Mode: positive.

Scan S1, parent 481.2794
High (>30%): 315.2328 [C21H31O2+] 357.2465 369.2075 [C23H29O4+] 375.2523 [C23H35O4+] 385.2394 387.2144 [C23H31O5+ (C3H10O3 lost)] 445.2613 481.2795 [C26H41O8+ (precursor)]
Mid (10-30%): 159.1200 161.1312 [C12H17+] 187.1102 [C13H15O+] 187.1493 219.1401 233.1524 [C15H21O2+] 243.1367 [C16H19O2+] 245.1206 273.1875 303.1551 309.1847 316.2317 327.1941 339.2249 345.2072 [C21H29O4+] 351.1925 [C23H27O3+] 370.2061 376.2551 386.2375 388.2176 403.2467 [C24H35O5+ (C2H6O3 lost)] 405.2199 409.2383 [C26H33O4+ (H8O4 lost)] 427.2473 [C26H35O5+ (3 H2O lost)] 446.2668 463.2685 [C26H39O7+ (H2O lost)]
Low (<10%): 195.1151 297.2280
Call: C26H41O8+; most likely C26H40O8 as [M+H]+. No structure assigned. This scan alone may not settle the call. RT 3.7 min.

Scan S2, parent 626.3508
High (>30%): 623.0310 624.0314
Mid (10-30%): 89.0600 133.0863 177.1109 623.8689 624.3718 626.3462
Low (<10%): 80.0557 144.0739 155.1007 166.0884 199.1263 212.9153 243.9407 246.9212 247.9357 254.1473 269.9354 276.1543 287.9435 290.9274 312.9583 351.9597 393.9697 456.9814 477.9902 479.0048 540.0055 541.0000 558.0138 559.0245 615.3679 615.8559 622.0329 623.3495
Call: Best ion formula, uncertain: C30H53NNaO11+. This ion alone may not settle the call. Much of the strong signal is not assigned to this ion. RT 3.7 min.

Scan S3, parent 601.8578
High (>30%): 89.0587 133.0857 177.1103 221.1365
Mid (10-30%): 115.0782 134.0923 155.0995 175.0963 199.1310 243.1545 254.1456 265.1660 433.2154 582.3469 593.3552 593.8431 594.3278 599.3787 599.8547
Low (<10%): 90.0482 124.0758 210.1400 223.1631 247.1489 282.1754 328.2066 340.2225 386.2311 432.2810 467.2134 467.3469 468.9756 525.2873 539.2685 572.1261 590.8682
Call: Low-mass fragments fit 124.0758 C7H10NO+, 89.0587 C4H9O2+. Formula: undetermined. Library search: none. RT 3.7 min.

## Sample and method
Source: Homo sapiens
Acquired on: maXis
Study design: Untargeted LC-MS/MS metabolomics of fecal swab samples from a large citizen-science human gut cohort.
Clinical group: unhealthy (not otherwise specified)
Extract: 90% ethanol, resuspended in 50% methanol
Material: feces
Dataset: AmericanGut3K dataset
Accession: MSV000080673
